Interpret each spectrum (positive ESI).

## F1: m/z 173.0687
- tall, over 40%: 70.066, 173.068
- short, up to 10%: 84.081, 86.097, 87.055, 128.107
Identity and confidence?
Fragments with one fitting formula: 87.055 C3H7N2O+, 70.066 C4H8N+. No formula scored well. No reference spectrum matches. Eluted at 0.4 min.

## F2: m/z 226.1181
- tall, over 40%: 70.066 [C4H8N+], 84.045 [C4H6NO+], 208.145, 209.092 [C10H13N2O3+ loss of NH3]
- medium, 10 to 40%: 112.076 [C6H10NO+], 113.079, 181.097 [C9H13N2O2+ loss of CH3NO], 209.128
- short, up to 10%: 84.081 [C5H10N+], 115.087 [C5H11N2O+], 129.102 [C6H13N2O+ loss of C4H3NO2], 136.076 [C8H10NO+ loss of C2H6N2O2], 162.092, 180.122, 181.133, 191.118
Annotation?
Best ion formula, uncertain: C10H16N3O3+. Estimated probability 0.56. Eluted at 0.5 min.
Ranked candidates for C10H15N3O3 [M+H]+: 11% NC(=O)C1CCCN1C(=O)C1CCC(=O)N1; 89% other

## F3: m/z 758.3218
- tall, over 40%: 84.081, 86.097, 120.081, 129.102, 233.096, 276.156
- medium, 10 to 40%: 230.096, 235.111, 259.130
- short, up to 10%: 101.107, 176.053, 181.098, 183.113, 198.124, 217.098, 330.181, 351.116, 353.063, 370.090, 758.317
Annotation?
Fragments with one fitting formula: 129.102 C6H13N2O+, 120.081 C8H10N+, 101.107 C5H13N2+, 86.097 C5H12N+, 84.081 C5H10N+. No formula scored well. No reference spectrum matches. Eluted at 0.6 min.

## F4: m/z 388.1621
- tall, over 40%: 70.066 [C4H8N+], 204.066 [C11H10NO3+], 232.061 [C12H10NO4+], 346.140 [C17H20N3O5+ loss of CH2N2]
- medium, 10 to 40%: 72.081 [C4H10N+], 84.045 [C4H6NO+], 84.081 [C5H10N+], 86.097 [C5H12N+], 112.087 [C5H10N3+], 120.081 [C8H10N+], 129.102 [C6H13N2O+], 157.109 [C6H13N4O+], 233.092 [C12H13N2O3+], 249.087 [C12H13N2O4+], 388.162 [C18H22N5O5+ (precursor)]
- short, up to 10%: 60.045 [C2H6NO+], 102.055 [C4H8NO2+], 110.071 [C5H8N3+], 114.103 [C5H12N3+], 130.050 [C5H8NO3+], 147.076 [C5H11N2O3+]
What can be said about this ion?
Best ion formula, uncertain: C18H22N5O5+. Another ion of the same compound would help confirm this. Estimated probability 0.60. Eluted at 0.7 min.

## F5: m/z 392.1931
- tall, over 40%: 218.081 [C12H12NO3+], 392.193 [C18H26N5O5+ (precursor)]
- medium, 10 to 40%: 70.065 [C4H8N+], 175.119 [C6H15N4O2+], 200.071 [C12H10NO2+], 235.108 [C12H15N2O3+], 289.155 [C16H21N2O3+], 315.134 [C17H19N2O4+ loss of CH7N3O], 332.161 [C17H22N3O4+ loss of CH4N2O], 374.183 [C18H24N5O4+ loss of H2O]
- short, up to 10%: 60.056, 72.081 [C4H10N+], 84.081 [C5H10N+], 114.103 [C5H12N3+], 115.087 [C5H11N2O+], 116.071 [C5H10NO2+], 130.098 [C5H12N3O+], 158.093 [C6H12N3O2+], 190.050 [C10H8NO3+], 230.081 [C13H12NO3+], 254.118 [C16H16NO2+], 272.129 [C16H18NO3+], 288.171 [C16H22N3O2+], 314.150 [C17H20N3O3+ loss of CH6N2O2], 331.177 [C17H23N4O3+ loss of CH3NO2], 333.145 [C17H21N2O5+ loss of CH5N3], 348.203 [C17H26N5O3+ loss of CO2], 375.167 [C18H23N4O5+ loss of NH3]
What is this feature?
C18H26N5O5+; most likely C18H25N5O5 as [M+H]+. No structure assigned. Estimated probability 0.80. Eluted at 0.7 min.

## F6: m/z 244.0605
- tall, over 40%: 70.066, 188.071 [C11H10NO2+ loss of C2O2], 216.066 [C12H10NO3+ loss of CO]
- medium, 10 to 40%: 84.081, 147.077, 244.061 [C13H10NO4+ (precursor)]
- short, up to 10%: 129.102, 130.050, 130.087, 147.113
What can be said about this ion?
Best ion formula, uncertain: C13H10NO4+. Estimated probability 0.76. Eluted at 0.8 min.

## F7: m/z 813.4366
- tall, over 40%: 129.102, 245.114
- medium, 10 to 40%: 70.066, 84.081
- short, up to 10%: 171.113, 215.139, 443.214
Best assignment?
Fragments with one fitting formula: 171.113 C8H15N2O2+, 129.102 C6H13N2O+, 84.081 C5H10N+, 70.066 C4H8N+. No formula scored well. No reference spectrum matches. Eluted at 1.0 min.

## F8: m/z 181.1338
- tall, over 40%: 181.134 [C10H17N2O+ (precursor)]
- medium, 10 to 40%: 121.084, 164.107 [C10H14NO+ loss of NH3]
- short, up to 10%: 70.066 [C4H8N+], 84.081 [C5H10N+ loss of C5H7NO], 120.081 [C8H10N+ loss of C2H7NO], 122.069, 136.076 [C8H10NO+ loss of C2H7N], 136.112 [C9H14N+ loss of CH3NO], 153.102 [C8H13N2O+ loss of C2H4], 153.139 [C9H17N2+ loss of CO], 163.123 [C10H15N2+ loss of H2O]
Identity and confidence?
Best ion formula, uncertain: C10H17N2O+. Estimated probability 0.79. Eluted at 1.1 min.

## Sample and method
Source given for the study: Bacteria
MS platform: Q Exactive
Study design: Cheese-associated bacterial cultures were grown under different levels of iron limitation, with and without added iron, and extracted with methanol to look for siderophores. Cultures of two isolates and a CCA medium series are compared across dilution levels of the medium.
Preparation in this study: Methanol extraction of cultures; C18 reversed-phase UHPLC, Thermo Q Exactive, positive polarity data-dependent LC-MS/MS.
Strain: JB182
Title: Cheese culture extracts 20190516
Accession: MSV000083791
